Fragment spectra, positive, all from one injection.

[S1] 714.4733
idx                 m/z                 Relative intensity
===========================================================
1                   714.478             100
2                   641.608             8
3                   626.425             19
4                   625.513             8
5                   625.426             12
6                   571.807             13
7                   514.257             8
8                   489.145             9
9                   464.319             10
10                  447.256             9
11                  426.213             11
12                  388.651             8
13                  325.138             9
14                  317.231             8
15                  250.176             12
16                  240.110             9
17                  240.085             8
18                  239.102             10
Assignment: Likely formula C37H65N5O7 ([M+Na]+, ion C37H65N5NaO7+). Class: Carboxylic acids and derivatives. This ion alone may not settle the call. tR 286 s.
Annotated peaks: 426.213 C20H29N5NaO4+ | 714.478 C37H65N5NaO7+ precursor

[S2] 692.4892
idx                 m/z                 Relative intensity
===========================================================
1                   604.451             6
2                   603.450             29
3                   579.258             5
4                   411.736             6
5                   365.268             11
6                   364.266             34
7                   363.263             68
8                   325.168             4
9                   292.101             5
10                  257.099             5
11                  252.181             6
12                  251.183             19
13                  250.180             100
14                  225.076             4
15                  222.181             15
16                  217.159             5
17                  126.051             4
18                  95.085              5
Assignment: Likely formula C37H65N5O7 ([M+H]+, ion C37H66N5O7+). Class: Carboxylic acids and derivatives. tR 289 s.
Annotated peaks: 95.085 C7H11+ | 217.159 C15H21O+ | 222.181 C9H24N3O3+ | 250.180 C15H24NO2+ | 257.099 C19H13O+ | 603.450 C34H59N4O5+ (C3H7NO2 lost)
Candidates for C37H65N5O7 [M+H]+, with the chance of each: C#CCCCCC(C)C(=O)N(C)C(C(=O)N(C)C(C(=O)NC(C(=O)N(C)C(C(=O)NC(C)C(=O)O)C(C)CC)C(C)CC)C(C)C)C(C)C (in silico) 22% | something else 78%

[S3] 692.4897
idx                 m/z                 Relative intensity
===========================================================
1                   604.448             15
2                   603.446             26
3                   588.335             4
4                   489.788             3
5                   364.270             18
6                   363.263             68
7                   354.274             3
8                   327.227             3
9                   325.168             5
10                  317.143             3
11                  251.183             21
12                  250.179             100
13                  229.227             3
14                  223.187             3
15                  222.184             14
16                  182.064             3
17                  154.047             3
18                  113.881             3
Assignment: Likely formula C37H65N5O7 ([M+H]+, ion C37H66N5O7+). Class: Carboxylic acids and derivatives. tR 290 s.
Annotated peaks: 222.184 C14H24NO+ | 250.179 C15H24NO2+ | 603.446 C34H59N4O5+ (C3H7NO2 lost) | 604.448 C33H58N5O5+ (C4H8O2 lost)
Candidates for C37H65N5O7 [M+H]+, with the chance of each: C#CCCCCC(C)C(=O)N(C)C(C(=O)N(C)C(C(=O)NC(C(=O)N(C)C(C(=O)NC(C)C(=O)O)C(C)CC)C(C)CC)C(C)C)C(C)C (in silico) 22% | something else 78%

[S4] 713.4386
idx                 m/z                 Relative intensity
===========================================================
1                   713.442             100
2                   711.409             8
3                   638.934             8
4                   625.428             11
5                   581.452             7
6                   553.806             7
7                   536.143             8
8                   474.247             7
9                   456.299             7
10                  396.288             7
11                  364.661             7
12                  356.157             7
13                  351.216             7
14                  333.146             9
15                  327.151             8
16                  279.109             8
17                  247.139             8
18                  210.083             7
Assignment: Best ion formula, uncertain: C36H66NaO12+. This ion alone may not settle the call. tR 318 s.

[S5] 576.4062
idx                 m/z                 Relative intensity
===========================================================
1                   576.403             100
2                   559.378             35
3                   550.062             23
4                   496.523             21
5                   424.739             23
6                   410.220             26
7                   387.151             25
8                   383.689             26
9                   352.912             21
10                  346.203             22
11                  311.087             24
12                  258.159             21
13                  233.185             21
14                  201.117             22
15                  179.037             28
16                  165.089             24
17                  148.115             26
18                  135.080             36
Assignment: Best ion formula, uncertain: C30H58NO9+. A better scan would help confirm this. Some main peaks are unassigned, so the spectrum may be mixed. tR 325 s.

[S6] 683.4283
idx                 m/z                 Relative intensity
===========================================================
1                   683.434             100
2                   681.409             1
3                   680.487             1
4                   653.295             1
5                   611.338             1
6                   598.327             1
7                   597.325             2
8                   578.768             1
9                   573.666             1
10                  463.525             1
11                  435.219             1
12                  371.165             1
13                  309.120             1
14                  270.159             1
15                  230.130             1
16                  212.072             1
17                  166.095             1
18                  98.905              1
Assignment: Best ion formula, uncertain: C35H64NaO11+. This ion alone may not settle the call. tR 370 s.

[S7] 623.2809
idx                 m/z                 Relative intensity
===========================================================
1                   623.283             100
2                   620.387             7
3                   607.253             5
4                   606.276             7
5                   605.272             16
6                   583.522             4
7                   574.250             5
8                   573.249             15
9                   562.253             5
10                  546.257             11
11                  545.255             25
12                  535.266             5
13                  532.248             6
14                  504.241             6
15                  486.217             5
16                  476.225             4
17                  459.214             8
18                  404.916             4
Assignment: Likely formula C36H38N4O6 ([M+H]+, ion C36H39N4O6+). A better scan would help confirm this. tR 556 s.
Annotated peaks: 476.225 C32H30NO3+ (C4H9N3O3 lost) | 486.217 C32H28N3O2+ (C4H11NO4 lost) | 504.241 C30H34NO6+ (C6H5N3 lost) | 535.266 C33H35N4O3+ (C3H4O3 lost) | 545.255 C34H33N4O3+ (C2H6O3 lost) | 573.249 C35H33N4O4+ (CH6O2 lost) | 605.272 C36H37N4O5+ (H2O lost) | 607.253 C35H35N4O6+ (CH4 lost) | 623.283 C36H39N4O6+ precursor

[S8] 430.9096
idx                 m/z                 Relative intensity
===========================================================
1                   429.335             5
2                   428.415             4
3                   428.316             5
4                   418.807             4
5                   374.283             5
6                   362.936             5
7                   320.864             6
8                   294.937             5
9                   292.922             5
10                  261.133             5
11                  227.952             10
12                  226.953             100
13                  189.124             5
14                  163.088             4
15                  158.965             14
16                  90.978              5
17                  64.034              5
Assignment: Likely inorganic or metal-containing ion. tR 683 s.

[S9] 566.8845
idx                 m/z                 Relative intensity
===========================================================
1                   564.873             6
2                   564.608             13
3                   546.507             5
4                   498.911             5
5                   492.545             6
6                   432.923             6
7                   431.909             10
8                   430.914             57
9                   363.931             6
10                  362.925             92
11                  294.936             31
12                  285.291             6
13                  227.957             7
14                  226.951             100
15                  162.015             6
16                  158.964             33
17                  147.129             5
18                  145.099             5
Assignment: Likely inorganic or metal-containing ion. tR 696 s.

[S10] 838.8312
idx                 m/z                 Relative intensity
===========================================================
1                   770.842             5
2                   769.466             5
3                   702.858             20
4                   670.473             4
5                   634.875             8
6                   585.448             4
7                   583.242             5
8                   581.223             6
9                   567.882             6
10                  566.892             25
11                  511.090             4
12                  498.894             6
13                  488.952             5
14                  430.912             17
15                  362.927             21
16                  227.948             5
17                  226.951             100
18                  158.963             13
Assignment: Probably not a sample metabolite as such: salt cluster ion, C12H8O20F6Na11+. A better scan would help confirm this. tR 719 s.

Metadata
Organism or sample type: Cyanobacteria
Acquired on: maXis
Study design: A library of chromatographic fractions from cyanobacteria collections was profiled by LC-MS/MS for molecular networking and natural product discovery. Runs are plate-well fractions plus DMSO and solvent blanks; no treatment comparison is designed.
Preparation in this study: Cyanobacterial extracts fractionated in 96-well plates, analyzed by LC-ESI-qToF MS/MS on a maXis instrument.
Method: LC-ESI-qToF MS/MS, maXis
Title: Cyanobacteria
